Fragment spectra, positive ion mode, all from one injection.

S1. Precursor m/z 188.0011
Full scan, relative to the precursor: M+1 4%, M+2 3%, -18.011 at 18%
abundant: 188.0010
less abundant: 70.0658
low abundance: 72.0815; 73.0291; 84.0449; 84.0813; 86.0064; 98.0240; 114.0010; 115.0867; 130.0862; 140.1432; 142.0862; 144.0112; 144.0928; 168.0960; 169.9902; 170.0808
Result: Ion formula probably C6H6NO4S+. Observed at 10.5 min. Energy setting: 30.

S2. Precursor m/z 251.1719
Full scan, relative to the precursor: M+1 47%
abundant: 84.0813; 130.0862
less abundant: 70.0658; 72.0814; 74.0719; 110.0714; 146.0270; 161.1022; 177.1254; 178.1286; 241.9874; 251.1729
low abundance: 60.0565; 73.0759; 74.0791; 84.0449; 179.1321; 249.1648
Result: By mass alone: 130.0862 C6H12NO2+, 84.0813 C5H10N+, 84.0449 C4H6NO+, 74.0719 C2H8N3+, 73.0759 C3H9N2+, 72.0814 C4H10N+, 70.0658 C4H8N+. Observed at 10.4 min. Energy setting: 30.

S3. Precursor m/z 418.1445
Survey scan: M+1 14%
abundant: 102.0552 [C4H8NO2+]
less abundant: 70.0658 [C4H8N+]; 84.0449 [C4H6NO+]; 129.1022 [C6H13N2O+]; 130.0498 [C5H8NO3+]; 148.0335; 148.0602 [C5H10NO4+]; 241.0815 [C10H13N2O5+ (C6H11NO5 lost)]
low abundance: 72.0815 [C4H10N+]; 76.0948; 84.0813 [C5H10N+]; 103.0586; 114.0551 [C5H8NO2+]; 146.0269; 245.1131 [C10H17N2O5+ (C6H7NO5 lost)]; 259.0919 [C10H15N2O6+ (C6H9NO4 lost)]; 301.1865; 416.2130
Result: Likely formula C16H23N3O10 ([M+H]+, ion C16H24N3O10+). (p = 0.77). Observed at 10.5 min. Energy setting: 30.

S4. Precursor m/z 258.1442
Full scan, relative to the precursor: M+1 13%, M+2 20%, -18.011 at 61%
abundant: 144.0766 [C5H10N3O2+ (C6H10O2 lost)]; 223.1073 [C11H15N2O3+ (H2O + NH3 lost)]; 241.1178 [C11H17N2O4+ (NH3 lost)]; 258.1444 [C11H20N3O4+ (precursor)]
less abundant: 70.0658 [C4H8N+ (C7H12N2O4 lost)]; 84.0813 [C5H10N+ (C6H10N2O4 lost)]; 116.0707 [C5H10NO2+ (C6H10N2O2 lost)]; 122.0270; 129.1022 [C6H13N2O+ (C5H7NO3 lost)]; 137.0369; 195.1125 [C10H15N2O2+ (CH5NO2 lost)]; 196.1078 [C9H14N3O2+ (C2H6O2 lost)]; 213.1230 [C10H17N2O3+ (CH3NO lost)]; 214.1180 [C9H16N3O3+ (C2H4O lost)]
low abundance: 83.0609 [C4H7N2+ (C7H13NO4 lost)]; 138.0217; 240.1340 [C11H18N3O3+ (H2O lost)]; 242.1213
Result: Ion formula probably C11H20N3O4+. This scan alone may not settle the call. (p = 0.90). Observed at 10.4 min. Energy setting: 30.

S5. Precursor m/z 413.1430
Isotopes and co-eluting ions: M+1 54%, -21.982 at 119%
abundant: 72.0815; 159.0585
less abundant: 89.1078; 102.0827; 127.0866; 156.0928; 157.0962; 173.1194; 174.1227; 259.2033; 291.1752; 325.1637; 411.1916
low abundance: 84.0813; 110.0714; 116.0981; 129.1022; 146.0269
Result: By mass alone: 129.1022 C6H13N2O+, 127.0866 C6H11N2O+, 110.0714 C5H8N3+, 89.1078 C4H13N2+, 84.0813 C5H10N+, 72.0815 C4H10N+. Observed at 10.4 min. Energy setting: 30.

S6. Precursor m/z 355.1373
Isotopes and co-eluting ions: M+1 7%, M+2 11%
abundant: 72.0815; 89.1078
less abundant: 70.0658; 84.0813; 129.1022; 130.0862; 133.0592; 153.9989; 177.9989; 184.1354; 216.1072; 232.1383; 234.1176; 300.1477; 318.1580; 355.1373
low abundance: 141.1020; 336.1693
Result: By mass alone: 130.0862 C6H12NO2+, 129.1022 C6H13N2O+, 89.1078 C4H13N2+, 84.0813 C5H10N+, 72.0815 C4H10N+, 70.0658 C4H8N+. Observed at 10.5 min. Energy setting: 30.

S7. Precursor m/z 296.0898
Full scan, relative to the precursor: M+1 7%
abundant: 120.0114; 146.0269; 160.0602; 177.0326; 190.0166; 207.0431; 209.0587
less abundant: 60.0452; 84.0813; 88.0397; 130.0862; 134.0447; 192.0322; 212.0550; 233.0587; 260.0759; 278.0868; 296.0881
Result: By mass alone: 130.0862 C6H12NO2+, 88.0397 C3H6NO2+, 84.0813 C5H10N+. Observed at 10.4 min. Energy setting: 30.

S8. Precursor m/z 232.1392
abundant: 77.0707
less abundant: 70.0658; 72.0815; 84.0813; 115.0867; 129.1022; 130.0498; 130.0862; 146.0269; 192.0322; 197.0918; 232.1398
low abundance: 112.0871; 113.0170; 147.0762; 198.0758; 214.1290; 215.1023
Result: Tentative formulas, best first: C8H18N5O3+, score 0.33. By mass alone: 147.0762 C5H11N2O3+, 129.1022 C6H13N2O+, 115.0867 C5H11N2O+, 112.0871 C5H10N3+, 77.0707 C2H9N2O+, 72.0815 C4H10N+, 70.0658 C4H8N+. Observed at 10.4 min. Energy setting: 30.

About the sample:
Organism or sample type: Mus musculus gut microbiota
Acquired on: Thermo Q Exactive Orbitrap
Material: culture medium of fecal microbiota
Dose: 4 g/L
Method: HILIC positive mode
Time: 24 h
Treatment: 13C-inulin
This injection: chromatography: HILIC; SeQuant ZIC-HILIC (150 x 2.1mm, 5um)
Project: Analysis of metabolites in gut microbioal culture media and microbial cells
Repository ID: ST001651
